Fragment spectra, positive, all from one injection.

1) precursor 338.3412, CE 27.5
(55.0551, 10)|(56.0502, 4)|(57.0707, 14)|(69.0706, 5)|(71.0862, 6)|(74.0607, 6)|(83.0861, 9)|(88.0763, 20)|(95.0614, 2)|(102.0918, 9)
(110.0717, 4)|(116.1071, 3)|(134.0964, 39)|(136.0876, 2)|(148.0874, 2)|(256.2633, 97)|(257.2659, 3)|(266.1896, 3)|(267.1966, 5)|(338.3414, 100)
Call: Ion C22H44NO+, likely [M+H]+ of C22H43NO; structure open.
Fragment ions: m/z 338.3414 precursor | m/z 256.2633 C16H34NO+ (C6H10 lost) | m/z 102.0918 C5H12NO+ | m/z 88.0763 C4H10NO+ | m/z 83.0861 C6H11+ | m/z 74.0607 C3H8NO+ | m/z 71.0862 C5H11+ | m/z 69.0706 C5H9+ | m/z 57.0707 C4H9+ | m/z 55.0551 C4H7+
Structure candidates for C22H43NO [M+H]+, most likely first: N-cyclohexylhexadecanamide, CCCCCCCCCCCCCCCC(=O)NC1CCCCC1, p=0.49 | something else, p=0.51

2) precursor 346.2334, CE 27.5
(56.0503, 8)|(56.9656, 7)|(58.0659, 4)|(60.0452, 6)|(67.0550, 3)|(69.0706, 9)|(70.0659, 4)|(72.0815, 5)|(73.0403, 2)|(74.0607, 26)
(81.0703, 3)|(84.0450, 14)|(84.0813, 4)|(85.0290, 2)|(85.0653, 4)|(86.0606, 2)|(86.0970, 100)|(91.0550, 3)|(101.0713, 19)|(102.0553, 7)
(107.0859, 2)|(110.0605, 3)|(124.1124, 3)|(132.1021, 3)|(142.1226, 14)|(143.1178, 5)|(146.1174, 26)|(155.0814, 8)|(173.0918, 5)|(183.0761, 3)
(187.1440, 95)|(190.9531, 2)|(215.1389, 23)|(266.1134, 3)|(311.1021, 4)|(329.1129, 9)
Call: Tentatively Thr-Leu-Ile, CCC(C)C(NC(=O)C(CC(C)C)NC(=O)C(N)C(C)O)C(=O)O or a related isomer (C16H31N3O5, [M+H]+). Likely class: Polypeptides.
Fragment ions: m/z 215.1389 C10H19N2O3+ | m/z 187.1440 C9H19N2O2+ | m/z 173.0918 C7H13N2O3+ | m/z 155.0814 C7H11N2O2+ | m/z 146.1174 C7H16NO2+ | m/z 143.1178 C7H15N2O+ | m/z 142.1226 C8H16NO+ | m/z 102.0553 C4H8NO2+ | m/z 101.0713 C4H9N2O+ | m/z 86.0970 C5H12N+ | m/z 85.0653 C5H9O+ | m/z 84.0450 C4H6NO+ | m/z 74.0607 C3H8NO+ | m/z 72.0815 C4H10N+ | m/z 69.0706 C5H9+ | m/z 60.0452 C2H6NO+ | m/z 56.0503 C3H6N+
Structure candidates for C16H31N3O5 [M+H]+, most likely first: Thr-Ile-Ile, CCC(C)C(NC(=O)C(NC(=O)C(N)C(C)O)C(C)CC)C(=O)O, p=0.13 | Thr-Ile-Leu, CCC(C)C(NC(=O)C(N)C(C)O)C(=O)NC(CC(C)C)C(=O)O, p=0.07 | Thr-Leu-Ile, CCC(C)C(NC(=O)C(CC(C)C)NC(=O)C(N)C(C)O)C(=O)O, p=0.05 | something else, p=0.75

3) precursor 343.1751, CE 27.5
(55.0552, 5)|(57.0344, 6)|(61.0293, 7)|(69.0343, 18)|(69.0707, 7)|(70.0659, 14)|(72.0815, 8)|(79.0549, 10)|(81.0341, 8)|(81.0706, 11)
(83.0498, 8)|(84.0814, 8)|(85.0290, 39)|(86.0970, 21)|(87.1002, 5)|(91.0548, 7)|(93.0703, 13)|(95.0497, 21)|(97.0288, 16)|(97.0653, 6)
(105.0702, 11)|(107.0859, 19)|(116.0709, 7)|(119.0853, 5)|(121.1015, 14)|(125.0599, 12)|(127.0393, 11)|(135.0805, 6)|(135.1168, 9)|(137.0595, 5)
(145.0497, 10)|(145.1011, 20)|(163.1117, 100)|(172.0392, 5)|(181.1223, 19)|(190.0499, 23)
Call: Mass differences fit C6H10O5 to 181.1223, C6H12O6 to 163.1117. By mass alone: 163.1117 C11H15O+, 145.1011 C11H13+, 145.0497 C6H9O4+, 135.1168 C10H15+, 135.0805 C9H11O+, 127.0393 C6H7O3+, 125.0599 C7H9O2+, 121.1015 C9H13+, 119.0853 C9H11+, 116.0709 C5H10NO2+, 107.0859 C8H11+, 105.0702 C8H9+, 97.0653 C6H9O+, 97.0288 C5H5O2+, 95.0497 C6H7O+, 93.0703 C7H9+. Formula: undetermined. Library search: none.

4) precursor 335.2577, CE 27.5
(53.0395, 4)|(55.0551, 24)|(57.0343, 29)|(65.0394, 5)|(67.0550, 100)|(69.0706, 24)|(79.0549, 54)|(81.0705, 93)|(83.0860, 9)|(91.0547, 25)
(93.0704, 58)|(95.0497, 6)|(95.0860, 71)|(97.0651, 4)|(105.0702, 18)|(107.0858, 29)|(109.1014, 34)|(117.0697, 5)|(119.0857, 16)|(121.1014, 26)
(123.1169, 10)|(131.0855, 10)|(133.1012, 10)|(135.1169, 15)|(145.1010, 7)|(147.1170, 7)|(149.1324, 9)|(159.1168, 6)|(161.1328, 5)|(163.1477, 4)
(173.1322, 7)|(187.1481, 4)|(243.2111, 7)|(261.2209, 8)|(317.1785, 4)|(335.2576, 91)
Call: Tentatively the lipid MG 18:3 (C21H36O4, [M+H-H2O]+).
Fragment ions: m/z 335.2576 precursor | m/z 261.2209 C18H29O+ (C3H6O2 lost) | m/z 243.2111 C18H27+ (C3H8O3 lost) | m/z 173.1322 C13H17+ | m/z 163.1477 C12H19+ | m/z 161.1328 C12H17+ | m/z 159.1168 C12H15+ | m/z 149.1324 C11H17+ | m/z 147.1170 C11H15+ | m/z 145.1010 C11H13+ | m/z 135.1169 C10H15+ | m/z 133.1012 C10H13+ | m/z 131.0855 C10H11+ | m/z 123.1169 C9H15+ | m/z 121.1014 C9H13+ | m/z 119.0857 C9H11+ | m/z 117.0697 C9H9+ | m/z 109.1014 C8H13+ | m/z 107.0858 C8H11+ | m/z 105.0702 C8H9+ | m/z 95.0860 C7H11+ | m/z 95.0497 C6H7O+ | m/z 93.0704 C7H9+ | m/z 91.0547 C7H7+ | m/z 83.0860 C6H11+ | m/z 81.0705 C6H9+ | m/z 79.0549 C6H7+ | m/z 69.0706 C5H9+ | m/z 67.0550 C5H7+ | m/z 65.0394 C5H5+ | m/z 57.0343 C3H5O+ | m/z 55.0551 C4H7+ | m/z 53.0395 C4H5+

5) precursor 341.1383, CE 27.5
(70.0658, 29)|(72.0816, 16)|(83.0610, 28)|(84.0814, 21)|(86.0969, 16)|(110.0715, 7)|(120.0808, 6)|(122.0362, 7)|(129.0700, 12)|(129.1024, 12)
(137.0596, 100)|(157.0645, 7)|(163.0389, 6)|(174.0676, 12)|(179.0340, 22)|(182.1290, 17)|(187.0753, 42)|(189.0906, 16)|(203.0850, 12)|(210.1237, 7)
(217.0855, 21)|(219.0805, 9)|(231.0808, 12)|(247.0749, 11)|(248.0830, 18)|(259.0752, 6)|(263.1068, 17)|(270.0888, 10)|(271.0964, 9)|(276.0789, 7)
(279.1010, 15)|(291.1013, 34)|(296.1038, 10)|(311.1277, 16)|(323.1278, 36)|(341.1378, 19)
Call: Mass differences fit H2O to 323.1278, CH2O to 311.1277. By mass alone: 157.0645 C11H9O+, 129.1024 C6H13N2O+, 129.0700 C10H9+, 120.0808 C8H10N+, 110.0715 C5H8N3+, 86.0969 C5H12N+, 84.0814 C5H10N+. Formula: undetermined. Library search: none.

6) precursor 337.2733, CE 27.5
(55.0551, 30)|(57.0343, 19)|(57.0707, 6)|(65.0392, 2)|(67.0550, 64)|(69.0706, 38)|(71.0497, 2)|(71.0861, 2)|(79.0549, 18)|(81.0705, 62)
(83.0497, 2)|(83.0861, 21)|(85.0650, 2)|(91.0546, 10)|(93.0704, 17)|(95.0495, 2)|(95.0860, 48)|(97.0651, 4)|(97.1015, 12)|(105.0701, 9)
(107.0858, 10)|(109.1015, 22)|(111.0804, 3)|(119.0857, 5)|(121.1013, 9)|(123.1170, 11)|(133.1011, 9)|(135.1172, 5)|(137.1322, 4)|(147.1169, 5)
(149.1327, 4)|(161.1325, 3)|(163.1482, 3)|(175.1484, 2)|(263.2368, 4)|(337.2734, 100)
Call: Likely the lipid MG 18:2 (C21H38O4, [M+H-H2O]+).
Fragment ions: m/z 337.2734 precursor | m/z 263.2368 C18H31O+ (C3H6O2 lost) | m/z 163.1482 C12H19+ | m/z 161.1325 C12H17+ | m/z 149.1327 C11H17+ | m/z 147.1169 C11H15+ | m/z 137.1322 C10H17+ | m/z 135.1172 C10H15+ | m/z 133.1011 C10H13+ | m/z 123.1170 C9H15+ | m/z 121.1013 C9H13+ | m/z 119.0857 C9H11+ | m/z 111.0804 C7H11O+ | m/z 109.1015 C8H13+ | m/z 107.0858 C8H11+ | m/z 105.0701 C8H9+ | m/z 97.1015 C7H13+ | m/z 97.0651 C6H9O+ | m/z 95.0860 C7H11+ | m/z 93.0704 C7H9+ | m/z 91.0546 C7H7+ | m/z 83.0861 C6H11+ | m/z 81.0705 C6H9+ | m/z 79.0549 C6H7+ | m/z 69.0706 C5H9+ | m/z 67.0550 C5H7+ | m/z 57.0707 C4H9+ | m/z 57.0343 C3H5O+ | m/z 55.0551 C4H7+

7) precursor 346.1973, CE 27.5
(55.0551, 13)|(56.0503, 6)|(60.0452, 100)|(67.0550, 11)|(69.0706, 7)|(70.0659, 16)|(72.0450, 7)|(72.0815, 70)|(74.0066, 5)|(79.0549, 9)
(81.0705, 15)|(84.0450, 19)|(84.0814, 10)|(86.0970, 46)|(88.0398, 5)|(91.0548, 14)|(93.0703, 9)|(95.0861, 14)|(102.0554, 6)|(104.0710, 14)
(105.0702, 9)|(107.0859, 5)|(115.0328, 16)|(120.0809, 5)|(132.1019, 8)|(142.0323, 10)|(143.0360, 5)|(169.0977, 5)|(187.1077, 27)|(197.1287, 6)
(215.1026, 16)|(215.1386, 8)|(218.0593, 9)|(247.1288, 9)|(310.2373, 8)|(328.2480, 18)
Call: Tentative composition C15H28N3O6+. This spectrum alone may not be enough to confirm it.
Fragment ions: m/z 247.1288 C10H19N2O5+ (C5H9NO lost) | m/z 215.1386 C10H19N2O3+ | m/z 215.1026 C9H15N2O4+ | m/z 197.1287 C10H17N2O2+ | m/z 187.1077 C8H15N2O3+ | m/z 169.0977 C8H13N2O2+ | m/z 132.1019 C6H14NO2+ | m/z 120.0809 C8H10N+ | m/z 107.0859 C8H11+ | m/z 105.0702 C8H9+ | m/z 104.0710 C4H10NO2+ | m/z 102.0554 C4H8NO2+ | m/z 95.0861 C7H11+ | m/z 93.0703 C7H9+ | m/z 91.0548 C7H7+ | m/z 88.0398 C3H6NO2+ | m/z 86.0970 C5H12N+ | m/z 84.0814 C5H10N+ | m/z 84.0450 C4H6NO+ | m/z 81.0705 C6H9+ | m/z 79.0549 C6H7+ | m/z 72.0815 C4H10N+ | m/z 72.0450 C3H6NO+ | m/z 70.0659 C4H8N+ | m/z 69.0706 C5H9+ | m/z 67.0550 C5H7+ | m/z 60.0452 C2H6NO+ | m/z 56.0503 C3H6N+ | m/z 55.0551 C4H7+

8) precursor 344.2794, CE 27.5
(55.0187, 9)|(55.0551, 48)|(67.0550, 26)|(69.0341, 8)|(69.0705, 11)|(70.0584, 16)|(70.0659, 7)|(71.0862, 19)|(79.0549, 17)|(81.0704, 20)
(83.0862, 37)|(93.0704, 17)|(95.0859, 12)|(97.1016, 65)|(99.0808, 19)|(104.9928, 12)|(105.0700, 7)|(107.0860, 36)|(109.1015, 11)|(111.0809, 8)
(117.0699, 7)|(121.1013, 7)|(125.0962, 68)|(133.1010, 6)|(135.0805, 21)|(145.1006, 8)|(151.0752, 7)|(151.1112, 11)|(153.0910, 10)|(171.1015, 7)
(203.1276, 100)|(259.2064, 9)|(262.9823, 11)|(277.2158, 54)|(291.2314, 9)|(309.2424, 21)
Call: Ion C19H38NO4+, likely [M+NH4]+ of C19H34O4; structure open.
Fragment ions: m/z 309.2424 C19H33O3+ (H2O + NH3 lost) | m/z 291.2314 C19H31O2+ (2 H2O + NH3 lost) | m/z 277.2158 C18H29O2+ (CH9NO2 lost) | m/z 259.2064 C18H27O+ (CH11NO3 lost) | m/z 203.1276 C10H19O4+ | m/z 171.1015 C9H15O3+ | m/z 153.0910 C9H13O2+ | m/z 151.1112 C10H15O+ | m/z 151.0752 C9H11O2+ | m/z 145.1006 C11H13+ | m/z 135.0805 C9H11O+ | m/z 133.1010 C10H13+ | m/z 125.0962 C8H13O+ | m/z 121.1013 C9H13+ | m/z 117.0699 C9H9+ | m/z 111.0809 C7H11O+ | m/z 109.1015 C8H13+ | m/z 107.0860 C8H11+ | m/z 105.0700 C8H9+ | m/z 99.0808 C6H11O+ | m/z 97.1016 C7H13+ | m/z 95.0859 C7H11+ | m/z 93.0704 C7H9+ | m/z 83.0862 C6H11+ | m/z 81.0704 C6H9+ | m/z 79.0549 C6H7+ | m/z 71.0862 C5H11+ | m/z 69.0705 C5H9+ | m/z 69.0341 C4H5O+ | m/z 67.0550 C5H7+ | m/z 55.0551 C4H7+ | m/z 55.0187 C3H3O+

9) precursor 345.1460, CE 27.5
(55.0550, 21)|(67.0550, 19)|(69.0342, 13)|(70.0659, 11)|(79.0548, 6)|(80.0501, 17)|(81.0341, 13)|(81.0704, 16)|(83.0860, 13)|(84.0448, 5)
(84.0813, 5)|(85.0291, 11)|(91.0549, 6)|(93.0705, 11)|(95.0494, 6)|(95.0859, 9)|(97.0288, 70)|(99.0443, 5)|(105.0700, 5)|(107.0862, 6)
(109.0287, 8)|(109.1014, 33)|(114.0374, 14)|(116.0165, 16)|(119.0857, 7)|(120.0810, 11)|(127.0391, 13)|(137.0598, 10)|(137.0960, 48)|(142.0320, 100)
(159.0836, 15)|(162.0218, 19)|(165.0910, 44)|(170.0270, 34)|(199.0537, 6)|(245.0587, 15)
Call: By mass alone: 137.0960 C9H13O+, 137.0598 C8H9O2+, 127.0391 C6H7O3+, 120.0810 C8H10N+, 119.0857 C9H11+, 109.1014 C8H13+, 109.0287 C6H5O2+, 105.0700 C8H9+, 99.0443 C5H7O2+, 97.0288 C5H5O2+, 95.0859 C7H11+, 95.0494 C6H7O+, 93.0705 C7H9+, 84.0813 C5H10N+, 84.0448 C4H6NO+, 83.0860 C6H11+, 81.0704 C6H9+, 80.0501 C5H6N+. Formula: undetermined. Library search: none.

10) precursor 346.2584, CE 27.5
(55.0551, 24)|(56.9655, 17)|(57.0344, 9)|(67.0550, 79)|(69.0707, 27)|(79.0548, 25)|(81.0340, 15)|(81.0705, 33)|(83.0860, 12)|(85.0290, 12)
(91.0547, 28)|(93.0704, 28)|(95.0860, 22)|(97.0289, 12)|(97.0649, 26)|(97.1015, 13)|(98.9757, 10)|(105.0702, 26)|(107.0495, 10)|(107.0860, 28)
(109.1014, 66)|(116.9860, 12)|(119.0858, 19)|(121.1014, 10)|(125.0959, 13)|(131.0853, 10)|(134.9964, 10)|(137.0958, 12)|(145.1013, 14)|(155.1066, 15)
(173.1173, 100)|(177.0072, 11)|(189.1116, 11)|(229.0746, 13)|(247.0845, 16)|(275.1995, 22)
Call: Ion C18H36NO5+, likely [M+NH4]+ of C18H32O5; structure open.
Fragment ions: m/z 189.1116 C9H17O4+ | m/z 173.1173 C9H17O3+ | m/z 155.1066 C9H15O2+ | m/z 145.1013 C11H13+ | m/z 137.0958 C9H13O+ | m/z 131.0853 C10H11+ | m/z 125.0959 C8H13O+ | m/z 121.1014 C9H13+ | m/z 119.0858 C9H11+ | m/z 109.1014 C8H13+ | m/z 107.0860 C8H11+ | m/z 107.0495 C7H7O+ | m/z 105.0702 C8H9+ | m/z 97.1015 C7H13+ | m/z 97.0649 C6H9O+ | m/z 97.0289 C5H5O2+ | m/z 95.0860 C7H11+ | m/z 93.0704 C7H9+ | m/z 91.0547 C7H7+ | m/z 85.0290 C4H5O2+ | m/z 83.0860 C6H11+ | m/z 81.0705 C6H9+ | m/z 81.0340 C5H5O+ | m/z 79.0548 C6H7+ | m/z 69.0707 C5H9+ | m/z 67.0550 C5H7+ | m/z 57.0344 C3H5O+ | m/z 55.0551 C4H7+

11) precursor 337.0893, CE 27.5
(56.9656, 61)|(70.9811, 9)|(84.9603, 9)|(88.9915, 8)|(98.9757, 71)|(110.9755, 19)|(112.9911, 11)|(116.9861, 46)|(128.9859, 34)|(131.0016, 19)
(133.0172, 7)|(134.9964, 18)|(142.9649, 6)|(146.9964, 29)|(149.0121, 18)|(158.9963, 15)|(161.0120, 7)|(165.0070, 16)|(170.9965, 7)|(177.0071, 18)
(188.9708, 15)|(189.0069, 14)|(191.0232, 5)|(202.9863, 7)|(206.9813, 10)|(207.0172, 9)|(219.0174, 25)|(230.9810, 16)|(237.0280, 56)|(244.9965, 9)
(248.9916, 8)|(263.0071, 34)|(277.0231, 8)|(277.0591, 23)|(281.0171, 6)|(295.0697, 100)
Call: Reads as calcium adduct ion (CaC8H22N2O8Na+).

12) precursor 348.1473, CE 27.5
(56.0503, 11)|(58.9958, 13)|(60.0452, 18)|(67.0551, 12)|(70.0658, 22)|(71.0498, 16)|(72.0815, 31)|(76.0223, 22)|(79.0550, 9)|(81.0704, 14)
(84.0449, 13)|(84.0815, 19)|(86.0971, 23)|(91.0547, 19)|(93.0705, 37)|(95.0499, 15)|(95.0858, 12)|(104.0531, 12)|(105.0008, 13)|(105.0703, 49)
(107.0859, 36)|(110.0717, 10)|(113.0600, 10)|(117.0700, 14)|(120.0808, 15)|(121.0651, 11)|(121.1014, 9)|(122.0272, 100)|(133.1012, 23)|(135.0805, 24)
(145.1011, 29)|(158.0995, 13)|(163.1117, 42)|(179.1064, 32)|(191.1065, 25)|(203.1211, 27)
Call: Tentative formulas, best first: C15H26NO6S+ (score 0.55, explains 61%). The first would be C15H25NO6S as [M+H]+. Assuming C15H26NO6S+: main product ions: 191.1065 C12H15O2+, 179.1064 C11H15O2+, 163.1117 C11H15O+, 158.0995 C8H16NS+, 145.1011 C11H13+, 135.0805 C9H11O+, 133.1012 C10H13+, 122.0272 C3H8NO2S+, 121.1014 C9H13+, 121.0651 C8H9O+, 120.0808 C8H10N+, 117.0700 C9H9+, 113.0600 C6H9O2+, 107.0859 C8H11+, 105.0703 C8H9+, 105.0008 C3H5O2S+, 104.0531 C4H10NS+, 95.0858 C7H11+, 95.0499 C6H7O+, 93.0705 C7H9+, 91.0547 C7H7+, 86.0971 C5H12N+, 84.0815 C5H10N+, 84.0449 C4H6NO+, 81.0704 C6H9+, 79.0550 C6H7+, 76.0223 C2H6NS+, 72.0815 C4H10N+, 71.0498 C4H7O+, 70.0658 C4H8N+, 67.0551 C5H7+, 60.0452 C2H6NO+, 58.9958 C2H3S+, 56.0503 C3H6N+. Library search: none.

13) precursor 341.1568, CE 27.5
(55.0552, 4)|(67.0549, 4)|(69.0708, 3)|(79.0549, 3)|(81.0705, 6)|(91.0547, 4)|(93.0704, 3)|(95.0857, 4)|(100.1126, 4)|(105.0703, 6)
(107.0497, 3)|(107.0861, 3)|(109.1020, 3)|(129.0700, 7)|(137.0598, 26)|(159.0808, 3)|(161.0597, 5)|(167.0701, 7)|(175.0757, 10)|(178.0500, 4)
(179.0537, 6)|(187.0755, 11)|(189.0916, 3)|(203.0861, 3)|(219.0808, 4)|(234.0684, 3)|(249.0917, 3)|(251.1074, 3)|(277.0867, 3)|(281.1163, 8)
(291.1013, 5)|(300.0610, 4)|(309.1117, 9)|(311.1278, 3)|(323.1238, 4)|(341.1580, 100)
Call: Tentative composition C15H26NaO7+. This spectrum alone may not be enough to confirm it.
Fragment ions: m/z 341.1580 precursor | m/z 189.0916 C12H13O2+ | m/z 187.0755 C12H11O2+ | m/z 175.0757 C11H11O2+ | m/z 167.0701 C9H11O3+ | m/z 161.0597 C10H9O2+ | m/z 159.0808 C11H11O+ | m/z 137.0598 C8H9O2+ | m/z 129.0700 C10H9+ | m/z 109.1020 C8H13+ | m/z 107.0861 C8H11+ | m/z 107.0497 C7H7O+ | m/z 105.0703 C8H9+ | m/z 95.0857 C7H11+ | m/z 93.0704 C7H9+ | m/z 91.0547 C7H7+ | m/z 81.0705 C6H9+ | m/z 79.0549 C6H7+ | m/z 69.0708 C5H9+ | m/z 67.0549 C5H7+ | m/z 55.0552 C4H7+

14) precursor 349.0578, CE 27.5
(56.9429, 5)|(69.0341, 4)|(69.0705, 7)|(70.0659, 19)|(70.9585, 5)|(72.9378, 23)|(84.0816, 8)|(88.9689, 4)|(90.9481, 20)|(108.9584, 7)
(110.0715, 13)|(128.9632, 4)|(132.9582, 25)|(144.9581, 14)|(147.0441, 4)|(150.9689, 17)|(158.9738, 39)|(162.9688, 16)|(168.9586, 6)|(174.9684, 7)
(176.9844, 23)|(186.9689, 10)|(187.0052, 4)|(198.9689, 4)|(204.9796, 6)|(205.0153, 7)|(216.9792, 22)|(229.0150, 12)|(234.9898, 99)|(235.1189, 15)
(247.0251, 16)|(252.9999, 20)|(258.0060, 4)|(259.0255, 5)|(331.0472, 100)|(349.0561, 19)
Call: Mass differences fit H2O to 331.0472. By mass alone: 110.0715 C5H8N3+. Formula: undetermined. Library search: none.

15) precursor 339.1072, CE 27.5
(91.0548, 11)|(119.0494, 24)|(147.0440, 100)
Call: Tentatively O=C(C=Cc1ccc(O)cc1)OC1CC(O)(C(=O)O)CC(O)C1O (C16H18O8, [M+H]+).
Fragment ions: m/z 147.0440 C9H7O2+ | m/z 119.0494 C8H7O+ | m/z 91.0548 C7H7+
Structure candidates for C16H18O8 [M+H]+, most likely first: O=C(C=Cc1ccc(O)cc1)OC1CC(O)(C(=O)O)CC(O)C1O, p=0.51 | 4-P-Coumaroylquinic acid, O=C(C=Cc1ccc(O)cc1)OC1C(O)CC(O)(C(=O)O)CC1O, p=0.12 | something else, p=0.37

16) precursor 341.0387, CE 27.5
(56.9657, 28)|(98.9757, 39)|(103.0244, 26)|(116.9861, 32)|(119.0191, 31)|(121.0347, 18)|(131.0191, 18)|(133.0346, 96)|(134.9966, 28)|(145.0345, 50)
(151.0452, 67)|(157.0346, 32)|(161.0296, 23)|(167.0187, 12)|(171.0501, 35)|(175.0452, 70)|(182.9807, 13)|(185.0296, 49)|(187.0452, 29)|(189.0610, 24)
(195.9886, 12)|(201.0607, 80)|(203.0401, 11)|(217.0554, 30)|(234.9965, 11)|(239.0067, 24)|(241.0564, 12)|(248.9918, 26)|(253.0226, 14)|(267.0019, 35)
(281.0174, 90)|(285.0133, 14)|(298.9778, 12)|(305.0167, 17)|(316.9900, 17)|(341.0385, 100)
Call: Mass differences fit C2H4O2 to 281.0174. Formula: undetermined. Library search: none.

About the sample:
Study organism: Vachellia farnesiana
Acquired on: Q Exactive
Title: Reference metabolome of Vachellia farnesiana, several tissues, redundant spectra removed
